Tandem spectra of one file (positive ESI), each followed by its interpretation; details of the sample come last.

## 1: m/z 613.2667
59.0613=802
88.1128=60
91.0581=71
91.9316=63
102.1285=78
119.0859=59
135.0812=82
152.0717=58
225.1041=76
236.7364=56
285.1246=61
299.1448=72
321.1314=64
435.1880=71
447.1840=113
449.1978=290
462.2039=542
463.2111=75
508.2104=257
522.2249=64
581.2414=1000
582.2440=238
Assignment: C34H37N4O7+; most likely C34H36N4O7 as [M+H]+. No structure assigned. Class: Tetrapyrroles and derivatives. Estimated probability 0.85. Retention time: 1.8 min.
Fragment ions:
- m/z 59.0613 C2H7N2+
- m/z 88.1128 C5H14N+
- m/z 102.1285 C6H16N+
- m/z 119.0859 C9H11+
- m/z 135.0812 C9H11O+
- m/z 152.0717 C8H10NO2+
- m/z 225.1041 C14H13N2O+
- m/z 285.1246 C16H17N2O3+
- m/z 299.1448 C22H19O+
- m/z 321.1314 C24H17O+
- m/z 462.2039 C26H28N3O5+
- m/z 463.2111 C28H31O6+
- m/z 522.2249 C28H32N3O7+ loss of C6H5N
- m/z 581.2414 C33H33N4O6+ loss of CH4O

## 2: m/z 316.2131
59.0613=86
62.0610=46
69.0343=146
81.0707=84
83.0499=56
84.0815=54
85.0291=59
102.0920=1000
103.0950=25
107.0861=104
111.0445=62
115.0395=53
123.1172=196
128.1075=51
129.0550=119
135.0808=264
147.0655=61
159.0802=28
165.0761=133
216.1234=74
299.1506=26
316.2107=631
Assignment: Tentative composition C16H30NO5+. This scan alone may not settle the call. Estimated probability 0.80. Retention time: 1.8 min.
Fragment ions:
- m/z 62.0610 C2H8NO+
- m/z 69.0343 C4H5O+
- m/z 81.0707 C6H9+
- m/z 83.0499 C5H7O+
- m/z 84.0815 C5H10N+
- m/z 85.0291 C4H5O2+
- m/z 102.0920 C5H12NO+
- m/z 107.0861 C8H11+
- m/z 111.0445 C6H7O2+
- m/z 115.0395 C5H7O3+
- m/z 123.1172 C9H15+
- m/z 128.1075 C7H14NO+
- m/z 129.0550 C6H9O3+
- m/z 135.0808 C9H11O+
- m/z 147.0655 C6H11O4+
- m/z 165.0761 C6H13O5+
- m/z 216.1234 C10H18NO4+
- m/z 316.2107 precursor

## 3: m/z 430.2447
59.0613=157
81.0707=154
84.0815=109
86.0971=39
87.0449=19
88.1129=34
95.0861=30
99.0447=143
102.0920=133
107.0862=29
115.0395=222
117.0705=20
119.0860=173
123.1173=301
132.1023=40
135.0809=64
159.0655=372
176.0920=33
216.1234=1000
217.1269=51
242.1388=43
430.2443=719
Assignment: [M+H]+ of C21H35NO8, probably COC(=O)CCC(=O)OCCN1C(C)(C)CC(OC(=O)CCC(=O)OC)CC1(C)C. Class: Carboxylic acids and derivatives. Estimated probability 0.76. Retention time: 1.8 min.
Fragment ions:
- m/z 81.0707 C6H9+
- m/z 84.0815 C5H10N+ tetrahydropyridinium (piperidine type)
- m/z 99.0447 C5H7O2+
- m/z 102.0920 C5H12NO+
- m/z 115.0395 C5H7O3+ (piece *C(=O)CCC(=O)OC)
- m/z 119.0860 C9H11+
- m/z 123.1173 C9H15+
- m/z 132.1023 C6H14NO2+
- m/z 135.0809 C9H11O+
- m/z 159.0655 C7H11O4+ (piece *CCOC(=O)CCC(=O)OC)
- m/z 216.1234 C10H18NO4+
- m/z 242.1388 C12H20NO4+
- m/z 430.2443 precursor
Ranked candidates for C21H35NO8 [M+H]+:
- COC(=O)CCC(=O)OCCN1C(C)(C)CC(OC(=O)CCC(=O)OC)CC1(C)C 0.76
- not listed 0.24

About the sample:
Source: Homo sapiens
Acquired on: Q-Exactive
Preparation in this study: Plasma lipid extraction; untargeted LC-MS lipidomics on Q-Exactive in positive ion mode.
Method: positive mode LC-MS, Q-Exactive
Material: plasma
Clinical group: early-stage lung cancer
Dataset: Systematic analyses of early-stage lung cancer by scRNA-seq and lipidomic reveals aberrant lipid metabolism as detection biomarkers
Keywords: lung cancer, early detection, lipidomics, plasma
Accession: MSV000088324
